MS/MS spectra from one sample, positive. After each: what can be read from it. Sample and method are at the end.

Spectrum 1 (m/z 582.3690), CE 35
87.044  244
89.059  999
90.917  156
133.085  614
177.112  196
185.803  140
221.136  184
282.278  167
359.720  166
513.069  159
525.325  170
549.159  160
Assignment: Formula: undetermined. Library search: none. The spectrum may be mixed. Eluted at 13 s.

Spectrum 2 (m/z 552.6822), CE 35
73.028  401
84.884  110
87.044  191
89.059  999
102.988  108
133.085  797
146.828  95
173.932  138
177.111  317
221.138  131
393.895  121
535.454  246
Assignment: Formula: undetermined. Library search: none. The spectrum may be mixed. Eluted at 21 s.

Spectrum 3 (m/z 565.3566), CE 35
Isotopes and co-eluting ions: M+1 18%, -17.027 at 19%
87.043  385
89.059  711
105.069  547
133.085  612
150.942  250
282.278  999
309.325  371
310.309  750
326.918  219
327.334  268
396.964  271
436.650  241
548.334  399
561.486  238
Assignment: Formula: undetermined. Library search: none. Eluted at 38 s.

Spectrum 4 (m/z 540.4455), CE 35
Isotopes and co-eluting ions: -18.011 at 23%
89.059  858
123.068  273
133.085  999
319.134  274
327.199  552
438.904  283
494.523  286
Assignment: [M+NH4]+ of C28H58O8; a weak lead is CCCCCCCCCCCCCCOCCOCCOCCOCCOCCOCCOCCO or something close to it. Likely class: Organooxygen compounds. Estimated probability 0.51. Eluted at 49 s.
Peak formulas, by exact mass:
- 327.199 C14H31O8+
Possible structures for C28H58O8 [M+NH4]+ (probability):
- 34% CCCCCCCCCCCCCCOCCOCCOCCOCCOCCOCCOCCO
- 66% something else

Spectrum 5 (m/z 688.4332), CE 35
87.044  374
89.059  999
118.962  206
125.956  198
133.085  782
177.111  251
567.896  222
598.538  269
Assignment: Formula: undetermined. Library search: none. The spectrum may be mixed. Eluted at 52 s.

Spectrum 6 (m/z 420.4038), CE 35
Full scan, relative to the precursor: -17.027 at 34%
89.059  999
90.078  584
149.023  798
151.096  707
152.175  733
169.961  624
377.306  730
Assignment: [M+NH4]+ of C24H50O4; a weak lead is 2-[2-(2-octadecoxyethoxy)ethoxy]ethanol, CCCCCCCCCCCCCCCCCCOCCOCCOCCO or something close to it. Much of the strong signal is not assigned to this ion. Eluted at 54 s.

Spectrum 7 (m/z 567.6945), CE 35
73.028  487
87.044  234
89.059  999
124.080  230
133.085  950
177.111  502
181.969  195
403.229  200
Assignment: Formula: undetermined. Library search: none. The spectrum may be mixed. Eluted at 56 s.

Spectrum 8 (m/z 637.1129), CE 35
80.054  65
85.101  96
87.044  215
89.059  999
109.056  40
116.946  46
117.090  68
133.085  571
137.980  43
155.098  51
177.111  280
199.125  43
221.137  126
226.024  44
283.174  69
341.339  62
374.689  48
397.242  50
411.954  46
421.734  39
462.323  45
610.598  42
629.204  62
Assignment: Formula: undetermined. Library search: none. The spectrum may be mixed. Eluted at 64 s.

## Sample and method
Organism: Homo sapiens
Instrument: Obitrap ID-X Tribrid
Clinical group: deceased body donor
Material: tibial bone
Decomposition stage: Fresh
Time: 2-10 days (fresh, pre-placement)
Method: HILIC, positive ESI, metabolomics
Dataset: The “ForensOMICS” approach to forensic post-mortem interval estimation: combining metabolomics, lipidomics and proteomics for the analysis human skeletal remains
